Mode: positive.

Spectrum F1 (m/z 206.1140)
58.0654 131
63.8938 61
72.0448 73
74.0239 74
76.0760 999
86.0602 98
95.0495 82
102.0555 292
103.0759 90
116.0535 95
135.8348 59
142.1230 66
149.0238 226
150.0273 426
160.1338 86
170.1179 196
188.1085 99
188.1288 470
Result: Low-mass fragments fit 170.1179 C9H16NO2+, 142.1230 C8H16NO+, 103.0759 C5H11O2+, 102.0555 C4H8NO2+, 95.0495 C6H7O+, 86.0602 C4H8NO+, 76.0760 C3H10NO+, 74.0239 C2H4NO2+, 72.0448 C3H6NO+, 58.0654 C3H8N+. RT 5.1 min.

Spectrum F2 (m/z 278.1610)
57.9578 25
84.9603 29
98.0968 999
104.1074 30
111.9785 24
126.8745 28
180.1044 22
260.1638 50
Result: Ranked ion formulas (unconfirmed): C12H24NO6+ (53% of fragment height). Mass differences fit C6H12O6 to 98.0968. Low-mass fragments fit 98.0968 C6H12N+. RT 6.0 min.

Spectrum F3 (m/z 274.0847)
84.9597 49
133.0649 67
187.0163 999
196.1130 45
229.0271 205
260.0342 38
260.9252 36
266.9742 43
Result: Ranked ion formulas (unconfirmed): C11H17NO5P+ (63% of fragment height). If right, neutral C11H16NO5P, [M+H]+. If C11H17NO5P+: fragment formulas: 229.0271 C9H10O5P+, 187.0163 C7H8O4P+, 133.0649 C9H9O+. Mass differences fit C2H7N to 229.0271. RT 6.2 min.

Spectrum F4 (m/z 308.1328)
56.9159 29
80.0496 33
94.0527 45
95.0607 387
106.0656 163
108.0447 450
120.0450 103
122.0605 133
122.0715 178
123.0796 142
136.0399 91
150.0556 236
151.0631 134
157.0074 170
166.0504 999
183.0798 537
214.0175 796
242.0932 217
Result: Low-mass fragments fit 122.0715 C6H8N3+, 122.0605 C7H8NO+, 108.0447 C6H6NO+, 106.0656 C7H8N+, 95.0607 C5H7N2+. RT 6.9 min.

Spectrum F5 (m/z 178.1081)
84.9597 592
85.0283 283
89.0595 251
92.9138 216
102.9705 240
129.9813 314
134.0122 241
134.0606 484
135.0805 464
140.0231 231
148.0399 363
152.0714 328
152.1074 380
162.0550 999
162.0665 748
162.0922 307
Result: Low-mass fragments fit 89.0595 C4H9O2+. RT 8.0 min.

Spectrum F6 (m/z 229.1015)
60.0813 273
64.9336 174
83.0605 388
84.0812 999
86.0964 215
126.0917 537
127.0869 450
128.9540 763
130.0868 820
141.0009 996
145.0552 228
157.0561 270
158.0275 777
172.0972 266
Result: Ranked ion formulas (unconfirmed): C10H17N2O2S+ (76% of fragment height). Low-mass fragments fit 130.0868 C6H12NO2+, 127.0869 C6H11N2O+, 126.0917 C7H12NO+, 86.0964 C5H12N+, 84.0812 C5H10N+, 83.0605 C4H7N2+, 60.0813 C3H10N+. RT 8.5 min.

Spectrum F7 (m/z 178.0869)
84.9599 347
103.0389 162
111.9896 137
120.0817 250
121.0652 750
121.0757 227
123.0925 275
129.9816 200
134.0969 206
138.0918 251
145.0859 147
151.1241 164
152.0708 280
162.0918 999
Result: C10H12NO2+; most likely C10H11NO2 as [M+H]+. No structure assigned. RT 8.6 min.

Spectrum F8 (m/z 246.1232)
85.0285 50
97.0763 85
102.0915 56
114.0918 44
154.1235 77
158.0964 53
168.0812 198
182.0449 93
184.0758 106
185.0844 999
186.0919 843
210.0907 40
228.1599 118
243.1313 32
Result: Low-mass fragments fit 154.1235 C9H16NO+, 102.0915 C5H12NO+, 97.0763 C5H9N2+. RT 10.3 min.

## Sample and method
MS platform: Q Exactive
Preparation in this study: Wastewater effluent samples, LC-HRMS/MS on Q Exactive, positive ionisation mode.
Material: wastewater effluent
Method: positive mode LC-MS/MS Q Exactive
Dataset: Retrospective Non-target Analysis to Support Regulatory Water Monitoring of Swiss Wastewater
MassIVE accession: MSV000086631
